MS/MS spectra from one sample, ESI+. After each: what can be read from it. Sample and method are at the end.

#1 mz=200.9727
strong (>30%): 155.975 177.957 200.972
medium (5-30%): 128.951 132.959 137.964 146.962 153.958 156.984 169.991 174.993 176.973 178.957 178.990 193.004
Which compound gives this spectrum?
Reads as inorganic or metal-containing ion. Retention time: 0.1 min.

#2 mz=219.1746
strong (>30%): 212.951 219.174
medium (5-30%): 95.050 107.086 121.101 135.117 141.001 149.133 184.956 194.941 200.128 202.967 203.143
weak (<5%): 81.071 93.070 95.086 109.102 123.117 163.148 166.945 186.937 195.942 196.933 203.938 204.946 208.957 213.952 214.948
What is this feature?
Ion formula probably C15H23O+. Retention time: 0.2 min.

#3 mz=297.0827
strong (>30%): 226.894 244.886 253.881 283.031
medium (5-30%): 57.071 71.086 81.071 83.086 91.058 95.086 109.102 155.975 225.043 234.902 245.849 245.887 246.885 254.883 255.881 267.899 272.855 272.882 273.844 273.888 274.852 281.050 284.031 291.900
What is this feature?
Fragments with one fitting formula: 95.086 C7H11+, 83.086 C6H11+, 81.071 C6H9+, 71.086 C5H11+, 57.071 C4H9+. No formula scored well. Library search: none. Retention time: 0.1 min.

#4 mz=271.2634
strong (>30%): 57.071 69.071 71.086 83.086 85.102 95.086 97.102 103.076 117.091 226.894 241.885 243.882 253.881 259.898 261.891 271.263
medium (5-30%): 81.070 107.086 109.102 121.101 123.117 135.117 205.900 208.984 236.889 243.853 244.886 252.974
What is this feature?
C17H35O2+; most likely C17H34O2 as [M+H]+. No structure assigned. Likely class: Fatty Acyls. Retention time: 0.1 min.
Assigned peaks: m/z 271.263 C17H35O2+ precursor; m/z 135.117 C10H15+; m/z 123.117 C9H15+; m/z 121.101 C9H13+; m/z 117.091 C6H13O2+; m/z 109.102 C8H13+; m/z 107.086 C8H11+; m/z 103.076 C5H11O2+; m/z 97.102 C7H13+; m/z 95.086 C7H11+; m/z 85.102 C6H13+; m/z 83.086 C6H11+; m/z 81.070 C6H9+; m/z 71.086 C5H11+; m/z 69.071 C5H9+; m/z 57.071 C4H9+

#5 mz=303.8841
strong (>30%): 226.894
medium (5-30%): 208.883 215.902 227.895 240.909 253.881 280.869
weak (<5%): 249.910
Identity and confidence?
Reads as inorganic or metal-containing ion. Retention time: 0.1 min.

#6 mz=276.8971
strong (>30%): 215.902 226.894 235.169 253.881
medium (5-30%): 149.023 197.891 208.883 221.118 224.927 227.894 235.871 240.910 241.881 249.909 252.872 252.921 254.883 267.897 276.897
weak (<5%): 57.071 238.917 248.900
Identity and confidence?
Reads as inorganic or metal-containing ion. Retention time: 0.2 min.

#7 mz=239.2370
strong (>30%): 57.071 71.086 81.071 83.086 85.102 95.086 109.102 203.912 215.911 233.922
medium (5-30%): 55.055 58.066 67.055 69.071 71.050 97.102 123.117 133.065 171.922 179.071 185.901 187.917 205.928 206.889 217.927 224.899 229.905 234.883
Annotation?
Ion formula probably C16H31O+. Retention time: 0.2 min.
Assigned peaks: m/z 123.117 C9H15+; m/z 109.102 C8H13+; m/z 97.102 C7H13+; m/z 95.086 C7H11+; m/z 85.102 C6H13+; m/z 83.086 C6H11+; m/z 81.071 C6H9+; m/z 71.086 C5H11+; m/z 71.050 C4H7O+; m/z 69.071 C5H9+; m/z 67.055 C5H7+; m/z 57.071 C4H9+; m/z 55.055 C4H7+

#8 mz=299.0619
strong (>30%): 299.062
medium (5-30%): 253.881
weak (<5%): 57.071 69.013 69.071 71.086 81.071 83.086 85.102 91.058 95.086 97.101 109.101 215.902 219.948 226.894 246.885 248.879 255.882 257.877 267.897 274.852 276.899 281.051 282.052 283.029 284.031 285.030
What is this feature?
Fragments with one fitting formula: 97.101 C7H13+, 95.086 C7H11+, 85.102 C6H13+, 83.086 C6H11+, 81.071 C6H9+, 69.071 C5H9+. No formula scored well. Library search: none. Retention time: 0.1 min.

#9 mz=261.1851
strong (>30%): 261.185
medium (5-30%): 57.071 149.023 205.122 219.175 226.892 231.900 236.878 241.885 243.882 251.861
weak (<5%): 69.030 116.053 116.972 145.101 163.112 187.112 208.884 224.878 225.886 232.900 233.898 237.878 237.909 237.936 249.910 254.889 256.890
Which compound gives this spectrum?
Ion formula probably C17H25O2+. This spectrum alone may not be enough to confirm it. Retention time: 0.2 min.

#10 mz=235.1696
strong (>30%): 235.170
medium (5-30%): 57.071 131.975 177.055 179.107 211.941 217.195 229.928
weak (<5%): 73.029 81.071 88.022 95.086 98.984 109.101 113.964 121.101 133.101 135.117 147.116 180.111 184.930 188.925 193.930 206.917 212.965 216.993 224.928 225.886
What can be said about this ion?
C15H23O2+; most likely C15H22O2 as [M+H]+. No structure assigned. Retention time: 0.1 min.

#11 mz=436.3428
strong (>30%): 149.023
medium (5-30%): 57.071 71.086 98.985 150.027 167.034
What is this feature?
C26H46NO4+; most likely C26H42O4 as [M+NH4]+. No structure assigned. Retention time: 0.1 min.
Assigned peaks: m/z 167.034 C8H7O4+; m/z 149.023 C8H5O3+; m/z 71.086 C5H11+; m/z 57.071 C4H9+
Ranked candidates for C26H42O4 [M+NH4]+: Dinonyl phthalate, CCCCCCCCCOC(=O)c1ccccc1C(=O)OCCCCCCCCC: 11%; Octyl decyl phthalate, CCCCCCCCCCOC(=O)c1ccccc1C(=O)OCCCCCCCC: 5%; 1-O-heptyl 2-O-undecyl benzene-1,2-dicarboxylate, CCCCCCCCCCCOC(=O)c1ccccc1C(=O)OCCCCCCC: 4%; bis(2-ethylheptyl) benzene-1,2-dicarboxylate, CCCCCC(CC)COC(=O)c1ccccc1C(=O)OCC(CC)CCCCC: 3%; not listed: 77%

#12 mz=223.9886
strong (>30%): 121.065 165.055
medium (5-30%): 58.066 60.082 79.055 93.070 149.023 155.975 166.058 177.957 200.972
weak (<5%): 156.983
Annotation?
No formula scored well. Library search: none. Retention time: 0.1 min.

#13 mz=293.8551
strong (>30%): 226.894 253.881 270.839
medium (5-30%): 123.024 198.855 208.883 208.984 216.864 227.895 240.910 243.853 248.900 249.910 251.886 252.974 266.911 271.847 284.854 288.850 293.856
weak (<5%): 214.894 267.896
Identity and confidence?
Reads as inorganic or metal-containing ion. Retention time: 0.2 min.

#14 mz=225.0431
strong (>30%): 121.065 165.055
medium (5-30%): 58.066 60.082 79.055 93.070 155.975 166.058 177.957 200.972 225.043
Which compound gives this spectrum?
Fragments with one fitting formula: 121.065 C8H9O+, 93.070 C7H9+, 79.055 C6H7+. No formula scored well. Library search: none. Retention time: 0.2 min.

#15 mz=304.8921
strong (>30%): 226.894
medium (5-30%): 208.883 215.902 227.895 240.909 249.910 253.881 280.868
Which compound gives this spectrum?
Reads as inorganic or metal-containing ion. Retention time: 0.2 min.

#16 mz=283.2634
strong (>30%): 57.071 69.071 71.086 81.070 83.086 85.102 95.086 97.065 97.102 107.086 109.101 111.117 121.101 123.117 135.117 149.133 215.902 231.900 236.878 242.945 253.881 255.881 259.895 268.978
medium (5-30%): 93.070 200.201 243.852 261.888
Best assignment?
Ion formula probably C18H35O2+. Retention time: 0.1 min.
Assigned peaks: m/z 149.133 C11H17+; m/z 135.117 C10H15+; m/z 123.117 C9H15+; m/z 121.101 C9H13+; m/z 111.117 C8H15+; m/z 109.101 C8H13+; m/z 107.086 C8H11+; m/z 97.102 C7H13+; m/z 97.065 C6H9O+; m/z 95.086 C7H11+; m/z 93.070 C7H9+; m/z 85.102 C6H13+; m/z 83.086 C6H11+; m/z 81.070 C6H9+; m/z 71.086 C5H11+; m/z 69.071 C5H9+; m/z 57.071 C4H9+

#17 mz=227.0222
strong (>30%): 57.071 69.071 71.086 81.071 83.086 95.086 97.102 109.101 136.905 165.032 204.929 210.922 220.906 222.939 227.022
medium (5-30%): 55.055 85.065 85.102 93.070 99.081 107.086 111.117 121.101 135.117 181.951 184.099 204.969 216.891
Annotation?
Fragments with one fitting formula: 85.065 C5H9O+, 71.086 C5H11+, 69.071 C5H9+, 57.071 C4H9+, 55.055 C4H7+. No formula scored well. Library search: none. Retention time: 0.2 min.

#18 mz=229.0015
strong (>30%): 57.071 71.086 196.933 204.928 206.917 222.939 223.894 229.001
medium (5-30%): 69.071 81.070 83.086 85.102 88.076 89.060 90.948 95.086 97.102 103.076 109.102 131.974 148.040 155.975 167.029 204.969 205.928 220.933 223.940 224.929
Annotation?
Fragments with one fitting formula: 89.060 C4H9O2+. No formula scored well. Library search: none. Retention time: 0.2 min.

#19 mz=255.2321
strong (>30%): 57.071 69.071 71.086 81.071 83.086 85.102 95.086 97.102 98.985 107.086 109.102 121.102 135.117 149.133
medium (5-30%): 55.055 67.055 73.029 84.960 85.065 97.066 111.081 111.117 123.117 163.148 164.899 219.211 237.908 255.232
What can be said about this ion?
Ion formula C16H31O2+; adduct and structure open. Retention time: 0.1 min.
Assigned peaks: m/z 255.232 C16H31O2+ precursor; m/z 219.211 C16H27+ (loss of 2 H2O); m/z 135.117 C10H15+; m/z 123.117 C9H15+; m/z 121.102 C9H13+; m/z 111.117 C8H15+; m/z 111.081 C7H11O+; m/z 109.102 C8H13+; m/z 107.086 C8H11+; m/z 97.102 C7H13+; m/z 97.066 C6H9O+; m/z 95.086 C7H11+; m/z 85.102 C6H13+; m/z 85.065 C5H9O+; m/z 83.086 C6H11+; m/z 81.071 C6H9+; m/z 73.029 C3H5O2+; m/z 71.086 C5H11+; m/z 69.071 C5H9+; m/z 67.055 C5H7+; m/z 57.071 C4H9+; m/z 55.055 C4H7+

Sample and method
Organism or sample type: Mus musculus
MS platform: Q Exactive Plus
Treatment: acetamiprid
Strain: Neuro-2a
Material: cells
Dataset: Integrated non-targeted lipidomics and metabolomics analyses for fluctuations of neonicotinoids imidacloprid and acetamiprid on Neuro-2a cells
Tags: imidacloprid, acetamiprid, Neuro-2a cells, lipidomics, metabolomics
